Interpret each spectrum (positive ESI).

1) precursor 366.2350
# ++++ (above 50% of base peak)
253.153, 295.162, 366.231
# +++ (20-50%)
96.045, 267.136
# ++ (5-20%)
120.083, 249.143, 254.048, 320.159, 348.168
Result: [M+Na]+ of C17H33N3O4; a weak lead is Val-Leu-Ile, CCC(C)C(NC(=O)C(CC(C)C)NC(=O)C(N)C(C)C)C(=O)O or something close to it. Class: Polypeptides. Another ion of the same compound would help confirm this. (p = 0.51). It comes off at 10.7 min.

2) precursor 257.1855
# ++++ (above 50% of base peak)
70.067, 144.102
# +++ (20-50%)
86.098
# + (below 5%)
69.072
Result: C13H25N2O3+; most likely C13H24N2O3 as [M+H]+. No structure assigned. Some main peaks are unassigned, so the spectrum may be mixed. It comes off at 11.1 min.

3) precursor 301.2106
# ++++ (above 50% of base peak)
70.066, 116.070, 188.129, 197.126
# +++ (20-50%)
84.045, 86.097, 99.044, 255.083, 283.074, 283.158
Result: Small ions: 116.070 C5H10NO2+, 86.097 C5H12N+, 70.066 C4H8N+. Tentative formulas, best first: C15H29N2O4+ 0.12. It comes off at 10.7 min.

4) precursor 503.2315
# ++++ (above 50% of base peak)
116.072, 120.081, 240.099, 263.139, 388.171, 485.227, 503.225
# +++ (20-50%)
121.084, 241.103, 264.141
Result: C24H32N5O7+; most likely C24H31N5O7 as [M+H]+. No structure assigned. The selected precursor is its M+1 isotope peak. (p = 0.89). It comes off at 11.0 min.

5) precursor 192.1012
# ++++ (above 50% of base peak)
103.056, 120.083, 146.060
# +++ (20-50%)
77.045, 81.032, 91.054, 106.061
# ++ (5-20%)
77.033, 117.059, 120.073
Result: Precursor loses C2H6O to 146.060. Main product ions: 146.060 C9H8NO+, 91.054 C7H7+. Ion formula C11H14NO2+; adduct and structure open. Some main peaks are unassigned, so the spectrum may be mixed. It comes off at 11.1 min.

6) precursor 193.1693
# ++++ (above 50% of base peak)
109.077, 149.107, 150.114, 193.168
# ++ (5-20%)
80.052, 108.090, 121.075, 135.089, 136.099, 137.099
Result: Small ions: 150.114 C6H16NO3+, 109.077 C6H9N2+. It comes off at 10.8 min.

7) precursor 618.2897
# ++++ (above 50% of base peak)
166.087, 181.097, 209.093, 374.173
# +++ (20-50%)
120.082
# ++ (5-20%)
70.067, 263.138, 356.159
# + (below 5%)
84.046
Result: Fragments: 374.173 C19H24N3O5+, 209.093 C10H13N2O3+, 181.097 C9H13N2O2+, 166.087 C9H12NO2+. C33H40N5O7+; most likely C33H39N5O7 as [M+H]+. No structure assigned. (p = 0.76). It comes off at 10.9 min.
Candidates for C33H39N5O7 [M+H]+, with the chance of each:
  O=C1CCC(C(=O)N2CCCC2C(=O)NC(Cc2ccccc2)C(=O)N2CCCC2C(=O)NC(Cc2ccccc2)C(=O)O)N1 (in silico), p=0.14
  other, p=0.86

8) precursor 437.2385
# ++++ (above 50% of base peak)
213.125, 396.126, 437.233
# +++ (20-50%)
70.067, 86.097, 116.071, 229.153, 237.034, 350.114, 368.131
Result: Small ions: 116.071 C5H10NO2+, 86.097 C5H12N+. It comes off at 11.1 min.

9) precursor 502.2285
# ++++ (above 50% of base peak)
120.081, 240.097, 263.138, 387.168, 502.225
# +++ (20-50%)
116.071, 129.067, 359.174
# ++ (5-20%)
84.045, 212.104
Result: Small ions: 120.081 C8H10N+, 116.071 C5H10NO2+, 84.045 C4H6NO+. It comes off at 11.0 min.

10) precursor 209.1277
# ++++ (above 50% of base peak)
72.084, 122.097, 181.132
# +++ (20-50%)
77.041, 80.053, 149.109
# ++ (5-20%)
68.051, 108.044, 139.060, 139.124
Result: Ion formula probably C11H17N2O2+. A better scan would help confirm this. It comes off at 10.7 min.

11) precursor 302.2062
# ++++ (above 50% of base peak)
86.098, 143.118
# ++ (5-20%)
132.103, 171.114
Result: Main product ions: 171.114 C8H15N2O2+, 143.118 C7H15N2O+. C14H28N3O4+; most likely C14H27N3O4 as [M+H]+. No structure assigned. (p = 0.98). It comes off at 10.9 min.
Candidates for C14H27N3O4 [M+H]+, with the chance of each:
  Gly-Ile-Ile, CCC(C)C(NC(=O)C(NC(=O)CN)C(C)CC)C(=O)O, p=0.17
  Gly-Leu-Ile, CCC(C)C(NC(=O)C(CC(C)C)NC(=O)CN)C(=O)O, p=0.05
  Gly-Ile-Leu, CCC(C)C(NC(=O)CN)C(=O)NC(CC(C)C)C(=O)O, p=0.04
  other, p=0.74

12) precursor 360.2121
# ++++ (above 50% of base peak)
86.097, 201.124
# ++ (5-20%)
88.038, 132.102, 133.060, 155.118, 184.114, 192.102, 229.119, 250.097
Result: Main product ions: 229.119 C10H17N2O4+, 201.124 C9H17N2O3+, 155.118 C8H15N2O+, 86.097 C5H12N+. [M+H]+ of C16H29N3O6; a weak lead is Asp-Ile-Ile, CCC(C)C(NC(=O)C(NC(=O)C(N)CC(=O)O)C(C)CC)C(=O)O or something close to it. (p = 0.51). It comes off at 11.1 min.

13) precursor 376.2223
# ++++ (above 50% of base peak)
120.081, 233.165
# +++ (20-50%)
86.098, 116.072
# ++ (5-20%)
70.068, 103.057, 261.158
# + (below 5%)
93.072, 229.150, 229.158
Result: Ion formula probably C20H30N3O4+. Another ion of the same compound would help confirm this. (p = 0.65). It comes off at 10.8 min.

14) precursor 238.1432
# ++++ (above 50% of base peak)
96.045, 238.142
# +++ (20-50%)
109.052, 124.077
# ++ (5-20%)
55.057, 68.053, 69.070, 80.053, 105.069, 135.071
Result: Tentative formulas, best first: C13H20NO3+ 0.84. Top candidate: [M+H]+ of C13H19NO3. Under C13H20NO3+: assigned ions: 124.077 C7H10NO+, 105.069 C8H9+, 96.045 C5H6NO+, 69.070 C5H9+. It comes off at 10.9 min.

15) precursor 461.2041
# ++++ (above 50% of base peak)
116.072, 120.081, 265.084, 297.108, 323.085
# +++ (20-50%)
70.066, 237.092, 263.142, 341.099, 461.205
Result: C22H29N4O7+; most likely C22H28N4O7 as [M+H]+. No structure assigned. A better scan would help confirm this. (p = 0.71). It comes off at 11.0 min.

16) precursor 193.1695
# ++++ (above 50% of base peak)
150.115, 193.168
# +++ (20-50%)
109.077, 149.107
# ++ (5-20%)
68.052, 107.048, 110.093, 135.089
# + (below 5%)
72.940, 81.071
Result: Tentative formulas, best first: C12H21N2+ 0.82. Top candidate: [M+H]+ of C12H20N2. Under C12H21N2+: fragments: 149.107 C9H13N2+, 109.077 C6H9N2+, 81.071 C6H9+. It comes off at 10.8 min.

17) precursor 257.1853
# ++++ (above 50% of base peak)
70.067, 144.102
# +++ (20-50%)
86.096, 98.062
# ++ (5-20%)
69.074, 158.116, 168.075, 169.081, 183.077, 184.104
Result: Peaks explained: 144.102 C7H14NO2+, 86.096 C5H12N+. C13H25N2O3+; most likely C13H24N2O3 as [M+H]+. No structure assigned. Some main peaks are unassigned, so the spectrum may be mixed. It comes off at 11.1 min.

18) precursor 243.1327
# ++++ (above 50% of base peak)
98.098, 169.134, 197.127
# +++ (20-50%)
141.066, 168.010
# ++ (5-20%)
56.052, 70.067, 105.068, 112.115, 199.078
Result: Precursor loses C2H2O3 to 169.134. Small ions: 141.066 C6H9N2O2+. It comes off at 10.7 min.

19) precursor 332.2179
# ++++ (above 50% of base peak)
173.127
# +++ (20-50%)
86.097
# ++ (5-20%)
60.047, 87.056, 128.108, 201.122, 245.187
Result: Ion formula C15H30N3O5+; adduct and structure open. A better scan would help confirm this. It comes off at 10.7 min.

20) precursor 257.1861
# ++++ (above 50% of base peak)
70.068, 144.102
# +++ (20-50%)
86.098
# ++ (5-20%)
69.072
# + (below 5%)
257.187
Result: Fragment formulas: 144.102 C7H14NO2+, 86.098 C5H12N+. C13H25N2O3+; most likely C13H24N2O3 as [M+H]+. No structure assigned. Class: Carboxylic acids and derivatives. (p = 0.99). It comes off at 11.0 min.
Candidates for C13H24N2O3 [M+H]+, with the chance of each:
  CCOC(=O)C1CCCN1C(=O)C(N)C(C)CC, p=0.45
  other, p=0.55

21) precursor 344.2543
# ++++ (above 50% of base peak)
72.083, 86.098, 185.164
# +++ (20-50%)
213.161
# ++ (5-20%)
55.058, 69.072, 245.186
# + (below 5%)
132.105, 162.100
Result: Ion formula C17H34N3O4+; adduct and structure open. A better scan would help confirm this. It comes off at 10.7 min.

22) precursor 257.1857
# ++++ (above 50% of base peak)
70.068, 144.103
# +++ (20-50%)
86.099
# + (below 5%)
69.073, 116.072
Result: C13H25N2O3+; most likely C13H24N2O3 as [M+H]+. No structure assigned. Some main peaks are unassigned, so the spectrum may be mixed. It comes off at 11.0 min.

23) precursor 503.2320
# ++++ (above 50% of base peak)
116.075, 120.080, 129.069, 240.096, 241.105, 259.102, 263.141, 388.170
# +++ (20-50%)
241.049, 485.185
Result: C24H32N5O7+; most likely C24H31N5O7 as [M+H]+. No structure assigned. The selected precursor is its M+1 isotope peak. (p = 0.91). It comes off at 10.9 min.

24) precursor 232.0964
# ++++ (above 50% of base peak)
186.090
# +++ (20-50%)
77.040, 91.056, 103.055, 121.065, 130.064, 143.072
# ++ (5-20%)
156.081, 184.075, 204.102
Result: Precursor loses CO to 204.102, C5H7NO3 to 103.055. Fragments: 204.102 C12H14NO2+, 156.081 C11H10N+, 121.065 C8H9O+, 103.055 C8H7+, 77.040 C6H5+. C13H14NO3+; most likely C13H13NO3 as [M+H]+. No structure assigned. It comes off at 11.0 min.

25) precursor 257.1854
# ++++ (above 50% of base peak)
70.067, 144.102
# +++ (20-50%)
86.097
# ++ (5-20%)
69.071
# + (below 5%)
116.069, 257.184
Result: Main product ions: 144.102 C7H14NO2+, 86.097 C5H12N+. C13H25N2O3+; most likely C13H24N2O3 as [M+H]+. No structure assigned. Class: Carboxylic acids and derivatives. (p = 0.99). It comes off at 11.0 min.
Candidates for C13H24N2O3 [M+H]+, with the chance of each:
  CCOC(=O)C1CCCN1C(=O)C(N)C(C)CC, p=0.45
  other, p=0.55

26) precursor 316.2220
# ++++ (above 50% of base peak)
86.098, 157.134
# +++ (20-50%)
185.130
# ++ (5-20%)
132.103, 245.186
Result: Fragments: 245.186 C12H25N2O3+, 185.130 C9H17N2O2+, 157.134 C8H17N2O+, 132.103 C6H14NO2+. C15H30N3O4+; most likely C15H29N3O4 as [M+H]+. No structure assigned. (p = 0.99). It comes off at 10.9 min.
Candidates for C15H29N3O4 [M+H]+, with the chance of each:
  Ala-Ile-Ile, CCC(C)C(NC(=O)C(NC(=O)C(C)N)C(C)CC)C(=O)O, p=0.08
  Ala-Ile-Leu, CCC(C)C(NC(=O)C(C)N)C(=O)NC(CC(C)C)C(=O)O, p=0.06
  Ala-Leu-Ile, CCC(C)C(NC(=O)C(CC(C)C)NC(=O)C(C)N)C(=O)O, p=0.05
  Ala-Leu-Leu, CC(C)CC(NC(=O)C(CC(C)C)NC(=O)C(C)N)C(=O)O, p=0.03
  other, p=0.78

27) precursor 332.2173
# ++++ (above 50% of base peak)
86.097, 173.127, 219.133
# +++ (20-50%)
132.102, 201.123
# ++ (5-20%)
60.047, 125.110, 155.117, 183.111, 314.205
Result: Ion formula probably C15H30N3O5+. This spectrum alone may not be enough to confirm it. (p = 0.55). It comes off at 11.1 min.

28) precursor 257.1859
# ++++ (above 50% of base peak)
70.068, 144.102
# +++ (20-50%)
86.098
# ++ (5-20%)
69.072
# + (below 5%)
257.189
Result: C13H25N2O3+; most likely C13H24N2O3 as [M+H]+. No structure assigned. Some main peaks are unassigned, so the spectrum may be mixed. It comes off at 11.0 min.

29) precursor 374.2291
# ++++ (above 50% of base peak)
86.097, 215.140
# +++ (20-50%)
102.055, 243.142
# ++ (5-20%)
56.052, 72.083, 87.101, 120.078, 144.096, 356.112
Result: Ion formula probably C17H32N3O6+. Another ion of the same compound would help confirm this. (p = 0.67). It comes off at 10.8 min.

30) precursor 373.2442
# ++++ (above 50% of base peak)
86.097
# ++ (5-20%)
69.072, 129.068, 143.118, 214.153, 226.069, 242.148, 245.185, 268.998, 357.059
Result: Ion formula probably C17H33N4O5+. Another ion of the same compound would help confirm this. (p = 0.82). It comes off at 10.8 min.

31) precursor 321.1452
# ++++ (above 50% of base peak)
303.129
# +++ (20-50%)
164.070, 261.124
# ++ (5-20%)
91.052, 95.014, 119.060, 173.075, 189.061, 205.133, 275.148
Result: Precursor loses C2H4O2 to 261.124. Ion formula C16H21N2O5+; adduct and structure open. A better scan would help confirm this. It comes off at 10.9 min.

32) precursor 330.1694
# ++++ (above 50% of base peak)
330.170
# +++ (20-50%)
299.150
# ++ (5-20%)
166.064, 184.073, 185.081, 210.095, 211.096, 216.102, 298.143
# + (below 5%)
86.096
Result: Precursor loses CH4O to 298.143. Small ions: 86.096 C5H12N+. It comes off at 10.7 min.

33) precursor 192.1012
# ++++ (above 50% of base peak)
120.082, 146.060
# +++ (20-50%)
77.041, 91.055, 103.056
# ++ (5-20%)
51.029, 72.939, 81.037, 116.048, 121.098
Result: Precursor loses C2H6O to 146.060. Assigned ions: 146.060 C9H8NO+, 91.055 C7H7+. Ion formula C11H14NO2+; adduct and structure open. Some main peaks are unassigned, so the spectrum may be mixed. It comes off at 11.1 min.

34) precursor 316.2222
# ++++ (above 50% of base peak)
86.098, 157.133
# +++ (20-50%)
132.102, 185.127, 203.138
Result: Ion formula C15H30N3O4+; adduct and structure open. A better scan would help confirm this. It comes off at 11.1 min.

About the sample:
Source given for the study: vinegar
Mass spectrometer: Agilent 5977B,  TripleTOF5600
Material: commercial vinegar
Study: Comprehensive Metabolomic Comparison of Five Cereal Vinegars Using Non-Targeted and Chemical Isotope Labeling LC-MS Analysis
